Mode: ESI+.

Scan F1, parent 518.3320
<88.112, 999> | <102.127, 523> | <116.876, 515> | <370.294, 516> "C21H40NO4+"
Result: Best ion formula, uncertain: C26H48NO9+. The spectrum may be mixed. It comes off at 27.5 min. Energy setting: 30.

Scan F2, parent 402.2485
<74.096, 386> "C4H12N+" | <81.980, 354> | <88.112, 999> "C5H14N+" | <102.128, 506> "C6H16N+" | <126.003, 426> "CH4NO6+"
Result: Best ion formula, uncertain: C20H36NO7+. This scan alone may not settle the call. The spectrum may be mixed. It comes off at 27.6 min. Energy setting: 30.

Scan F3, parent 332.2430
<60.081, 749> "C3H10N+" | <88.112, 620> "C5H14N+" | <165.149, 595> | <169.085, 999> "C9H13O3+" | <196.029, 563>
Result: Best ion formula, uncertain: C17H34NO5+. The spectrum may be mixed. It comes off at 27.5 min. Energy setting: 30.

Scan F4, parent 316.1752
<59.970, 804> | <111.044, 824> "C6H7O2+" | <216.123, 999> "C10H18NO4+"
Result: Best ion formula, uncertain: C15H26NO6+. This scan alone may not settle the call. The spectrum may be mixed. It comes off at 27.5 min. Energy setting: 30.

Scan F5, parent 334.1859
<69.070, 252> "C5H9+" | <97.065, 999> "C6H9O+" | <101.059, 409> "C5H9O2+" | <109.064, 253> "C7H9O+" | <111.044, 276> "C6H7O2+" | <111.080, 292> "C7H11O+" | <113.060, 866> "C6H9O2+" | <131.069, 200> "C6H11O3+" | <270.853, 235>
Result: Likely formula C15H24O7 ([M+NH4]+, ion C15H28NO7+). The spectrum may be mixed. It comes off at 27.5 min. Energy setting: 30.

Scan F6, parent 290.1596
<97.065, 233> "C6H9O+" | <99.948, 290> | <127.075, 424> "C7H11O2+" | <139.112, 317> "C9H15O+" | <169.086, 999> "C9H13O3+" | <204.997, 244>
Result: Best ion formula, uncertain: C13H24NO6+. The spectrum may be mixed. It comes off at 27.6 min. Energy setting: 30.

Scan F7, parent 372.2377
<58.035, 317> | <88.112, 999> "C5H14N+" | <234.755, 312> | <314.090, 358>
Result: Best ion formula, uncertain: C19H34NO6+. The spectrum may be mixed. It comes off at 27.5 min. Energy setting: 30.

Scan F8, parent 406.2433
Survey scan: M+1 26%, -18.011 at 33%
<88.112, 999> | <97.065, 858> "C6H9O+" | <99.080, 787> "C6H11O+" | <123.080, 772> "C8H11O+" | <169.085, 736> | <242.300, 752>
Result: Best ion formula, uncertain: C19H36NO8+. This scan alone may not settle the call. It comes off at 27.5 min. Energy setting: 30.

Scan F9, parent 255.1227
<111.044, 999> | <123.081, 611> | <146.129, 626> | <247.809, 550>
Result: Ion formula C13H19O5+; adduct and structure open. Another ion of the same compound would help confirm this. The spectrum may be mixed. It comes off at 27.6 min. Energy setting: 30.

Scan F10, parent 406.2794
<88.112, 999> "C5H14N+" | <97.065, 687> "C6H9O+" | <101.060, 658> "C5H9O2+" | <308.681, 570>
Result: Best ion formula, uncertain: C20H40NO7+. This scan alone may not settle the call. The spectrum may be mixed. It comes off at 27.6 min. Energy setting: 30.

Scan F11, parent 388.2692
<76.924, 172> | <88.112, 999> "C5H14N+" | <102.127, 191> "C6H16N+" | <103.009, 183> | <113.061, 200> | <240.895, 176>
Result: Best ion formula, uncertain: C20H38NO6+. This scan alone may not settle the call. The spectrum may be mixed. It comes off at 27.5 min. Energy setting: 30.

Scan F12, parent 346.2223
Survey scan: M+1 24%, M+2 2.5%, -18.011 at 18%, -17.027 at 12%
<59.060, 259> | <74.096, 659> "C4H12N+" | <88.112, 999> "C5H14N+" | <95.086, 213> "C7H11+" | <97.065, 793> "C6H9O+" | <99.044, 644> "C5H7O2+" | <101.059, 364> "C5H9O2+" | <102.128, 233> "C6H16N+" | <111.080, 308> "C7H11O+" | <113.059, 708> "C6H9O2+" | <115.075, 282> "C6H11O2+" | <123.080, 480> "C8H11O+" | <169.086, 319> "C9H13O3+" | <185.081, 244> "C9H13O4+"
Result: Best ion formula, uncertain: C17H32NO6+. This scan alone may not settle the call. It comes off at 27.5 min. Energy setting: 30.

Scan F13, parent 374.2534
<74.096, 386> "C4H12N+" | <76.090, 309> | <88.112, 999> "C5H14N+" | <260.787, 294> | <320.080, 270> | <358.423, 410>
Result: Best ion formula, uncertain: C19H36NO6+. This scan alone may not settle the call. The spectrum may be mixed. It comes off at 27.5 min. Energy setting: 30.

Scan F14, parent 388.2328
<63.930, 163> | <74.096, 206> "C4H12N+" | <88.112, 999> "C5H14N+" | <349.142, 171>
Result: Best ion formula, uncertain: C19H34NO7+. Another ion of the same compound would help confirm this. The spectrum may be mixed. It comes off at 27.6 min. Energy setting: 30.

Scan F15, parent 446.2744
<88.112, 999> "C5H14N+" | <99.044, 252> "C5H7O2+" | <120.115, 251> | <233.889, 259>
Result: Best ion formula, uncertain: C22H40NO8+. Another ion of the same compound would help confirm this. The spectrum may be mixed. It comes off at 27.6 min. Energy setting: 30.

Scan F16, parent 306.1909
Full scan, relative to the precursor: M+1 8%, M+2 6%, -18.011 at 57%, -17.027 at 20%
<53.038, 861> "C4H5+" | <113.060, 999> "C6H9O2+" | <114.003, 801> | <197.868, 903>
Result: Best ion formula, uncertain: C14H28NO6+. This scan alone may not settle the call. It comes off at 27.5 min. Energy setting: 30.

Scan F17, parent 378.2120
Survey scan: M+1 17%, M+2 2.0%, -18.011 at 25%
<55.018, 453> "C3H3O+" | <57.033, 999> "C3H5O+" | <71.049, 594> "C4H7O+" | <85.065, 403> "C5H9O+" | <97.065, 982> "C6H9O+" | <99.044, 739> "C5H7O2+" | <101.059, 644> "C5H9O2+" | <113.059, 488> "C6H9O2+" | <113.116, 420> | <123.081, 466> "C8H11O+" | <146.926, 400>
Result: Likely formula C17H28O8 ([M+NH4]+, ion C17H32NO8+). It comes off at 27.5 min. Energy setting: 30.
Ranked candidates for C17H28O8 [M+NH4]+: C(OCC(COCC1CO1)(COCC1CO1)COCC1CO1)C1CO1, p=0.20 | CCC(=O)OCC(COC(=O)CC)(COC(=O)CC)COC(=O)CC, p=0.05 | not listed, p=0.75

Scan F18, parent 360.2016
<74.096, 403> "C4H12N+" | <78.959, 297> | <88.112, 999> "C5H14N+" | <97.065, 342> "C6H9O+"
Result: Best ion formula, uncertain: C17H30NO7+. The spectrum may be mixed. It comes off at 27.6 min. Energy setting: 30.

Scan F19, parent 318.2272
<74.096, 254> "C4H12N+" | <91.078, 272> | <97.064, 474> "C6H9O+" | <99.044, 999> "C5H7O2+" | <101.060, 447> "C5H9O2+" | <111.044, 263> "C6H7O2+" | <113.060, 439> "C6H9O2+" | <115.076, 343> "C6H11O2+" | <123.081, 288> "C8H11O+" | <157.086, 474> "C8H13O3+" | <233.071, 231>
Result: Best ion formula, uncertain: C16H32NO5+. The spectrum may be mixed. It comes off at 27.6 min. Energy setting: 30.

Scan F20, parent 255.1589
<89.096, 618> "C5H13O+" | <97.065, 916> "C6H9O+" | <123.081, 862> "C8H11O+" | <163.110, 844> | <195.138, 999> "C12H19O2+ (loss of C2H4O2)" | <196.139, 698>
Result: Best ion formula, uncertain: C14H23O4+. The spectrum may be mixed. It comes off at 27.5 min. Energy setting: 30.
Ranked candidates for C14H22O4 [M+H]+: dimethyl dodec-6-ynedioate, COC(=O)CCCCC#CCCCCC(=O)OC, p=0.20 | CCC1C(OC)=CC(CC)(C(=O)OC)C=C1OC, p=0.03 | CC12CCC(=O)C=C1C(O)C(C(C)(O)CO)CC2, p=0.03 | not listed, p=0.74

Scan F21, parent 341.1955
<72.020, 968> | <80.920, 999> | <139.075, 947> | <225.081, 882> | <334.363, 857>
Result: Best ion formula, uncertain: C18H29O6+. Another ion of the same compound would help confirm this. The spectrum may be mixed. It comes off at 27.5 min. Energy setting: 30.

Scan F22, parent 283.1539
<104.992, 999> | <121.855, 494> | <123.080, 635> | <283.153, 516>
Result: Ion formula C15H23O5+; adduct and structure open. Possibly formed in the source. Much of the strong signal is not assigned to this ion. The spectrum may be mixed. It comes off at 27.5 min. Energy setting: 30.

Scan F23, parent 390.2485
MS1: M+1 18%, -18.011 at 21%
<53.926, 404> | <74.096, 706> "C4H12N+" | <88.112, 999> "C5H14N+" | <115.076, 504> "C6H11O2+" | <138.052, 409> | <169.086, 790> "C9H13O3+"
Result: Best ion formula, uncertain: C19H36NO7+. This scan alone may not settle the call. It comes off at 27.5 min. Energy setting: 30.

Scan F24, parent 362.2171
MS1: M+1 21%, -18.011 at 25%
<57.033, 196> "C3H5O+" | <59.049, 163> "C3H7O+" | <71.049, 172> "C4H7O+" | <74.096, 349> | <88.112, 324> | <97.065, 787> "C6H9O+" | <99.044, 999> "C5H7O2+" | <101.059, 355> "C5H9O2+" | <104.992, 427> | <111.080, 373> "C7H11O+" | <113.060, 481> "C6H9O2+" | <115.075, 376> "C6H11O2+" | <123.080, 285> "C8H11O+" | <157.086, 268> "C8H13O3+"
Result: Best ion formula, uncertain: C17H32NO7+. It comes off at 27.5 min. Energy setting: 30.

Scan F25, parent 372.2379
<74.096, 411> "C4H12N+" | <88.112, 999> "C5H14N+" | <192.988, 353> | <220.924, 309> | <302.227, 309> | <310.014, 357>
Result: Best ion formula, uncertain: C19H34NO6+. Another ion of the same compound would help confirm this. The spectrum may be mixed. It comes off at 27.6 min. Energy setting: 30.

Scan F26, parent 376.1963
<74.097, 284> "C4H12N+" | <88.112, 999> "C5H14N+" | <97.065, 836> "C6H9O+" | <99.044, 712> "C5H7O2+" | <113.060, 530> "C6H9O2+"
Result: Best ion formula, uncertain: C17H30NO8+. The spectrum may be mixed. It comes off at 27.6 min. Energy setting: 30.

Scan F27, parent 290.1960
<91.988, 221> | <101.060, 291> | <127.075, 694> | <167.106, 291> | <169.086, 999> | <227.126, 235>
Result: Best ion formula, uncertain: C14H28NO5+. This scan alone may not settle the call. Much of the strong signal is not assigned to this ion. The spectrum may be mixed. It comes off at 27.6 min. Energy setting: 30.

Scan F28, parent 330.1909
<74.096, 999> "C4H12N+" | <88.111, 850> "C5H14N+" | <169.087, 878> | <267.983, 731>
Result: Best ion formula, uncertain: C16H28NO6+. The spectrum may be mixed. It comes off at 27.5 min. Energy setting: 30.

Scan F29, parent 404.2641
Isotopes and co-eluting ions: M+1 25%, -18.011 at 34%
<74.097, 334> "C4H12N+" | <88.112, 999> "C5H14N+" | <97.065, 362> "C6H9O+" | <289.062, 242>
Result: Best ion formula, uncertain: C20H38NO7+. It comes off at 27.5 min. Energy setting: 30.

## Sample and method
Organism or sample type: Caenorhabditis elegans
Mass spectrometer: Thermo Orbitrap ID-X Tribrid
Sample: genotype: osm-8(dr170) ptr-23(dr180) double mutant; material: whole worms (day 1 adults); method: positive mode lipidomics, C18; time: day 1 adult; medium: NGM plates with OP50, 51 mM NaCl; chromatography: Reversed phase; Thermo Accucore Vanquish C18+ UHPLC (100 x 2.1mm, 1.5um)
Project: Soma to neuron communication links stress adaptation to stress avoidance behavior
